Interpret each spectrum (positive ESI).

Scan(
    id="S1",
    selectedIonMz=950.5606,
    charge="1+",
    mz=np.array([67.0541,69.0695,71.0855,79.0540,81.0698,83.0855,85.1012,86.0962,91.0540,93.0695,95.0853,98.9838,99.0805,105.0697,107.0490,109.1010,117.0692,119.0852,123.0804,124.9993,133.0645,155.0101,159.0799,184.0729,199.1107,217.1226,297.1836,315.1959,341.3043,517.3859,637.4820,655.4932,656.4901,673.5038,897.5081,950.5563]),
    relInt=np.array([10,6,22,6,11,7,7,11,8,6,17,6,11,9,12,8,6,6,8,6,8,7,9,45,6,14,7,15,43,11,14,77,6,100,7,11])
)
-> Low-mass fragments fit 119.0852 C9H11+, 117.0692 C9H9+, 109.1010 C8H13+, 105.0697 C8H9+, 95.0853 C7H11+, 93.0695 C7H9+, 91.0540 C7H7+, 86.0962 C5H12N+, 85.1012 C6H13+, 83.0855 C6H11+, 81.0698 C6H9+, 79.0540 C6H7+, 71.0855 C5H11+, 69.0695 C5H9+, 67.0541 C5H7+. Formula: undetermined. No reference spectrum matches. Retention 411 s. Energy setting: 32.

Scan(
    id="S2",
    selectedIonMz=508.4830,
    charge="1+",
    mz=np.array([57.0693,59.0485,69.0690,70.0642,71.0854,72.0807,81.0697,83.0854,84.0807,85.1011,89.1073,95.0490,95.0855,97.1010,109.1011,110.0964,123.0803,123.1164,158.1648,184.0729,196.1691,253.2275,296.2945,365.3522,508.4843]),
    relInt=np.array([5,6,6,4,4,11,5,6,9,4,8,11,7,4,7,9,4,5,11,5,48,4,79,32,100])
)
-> Low-mass fragments fit 158.1648 C8H20N3+, 110.0964 C7H12N+, 109.1011 C8H13+, 95.0855 C7H11+, 89.1073 C4H13N2+, 84.0807 C5H10N+, 83.0854 C6H11+, 81.0697 C6H9+, 72.0807 C4H10N+, 71.0854 C5H11+, 70.0642 C4H8N+, 69.0690 C5H9+, 59.0485 C3H7O+, 57.0693 C4H9+. Candidate ion formulas, none certain: C31H62N3O2+ (97% of fragment height). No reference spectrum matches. Retention 412 s. Energy setting: 32.

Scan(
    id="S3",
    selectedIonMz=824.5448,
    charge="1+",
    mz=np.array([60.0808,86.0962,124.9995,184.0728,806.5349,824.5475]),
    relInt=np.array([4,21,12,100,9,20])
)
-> Ion formula probably C45H79NO10P+. Retention 413 s. Energy setting: 32.
Peak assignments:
  m/z 824.5475 C45H79NO10P+ precursor
  m/z 806.5349 C45H77NO9P+ (loss of H2O)
  m/z 184.0728 C5H15NO4P+
  m/z 124.9995 C2H6O4P+
  m/z 86.0962 C5H12N+
  m/z 60.0808 C3H10N+

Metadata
Sample origin: Mus musculus
Instrument: Thermo Q Exactive HF hybrid Orbitrap
Medium: standard chow diet
Material: liver
Title: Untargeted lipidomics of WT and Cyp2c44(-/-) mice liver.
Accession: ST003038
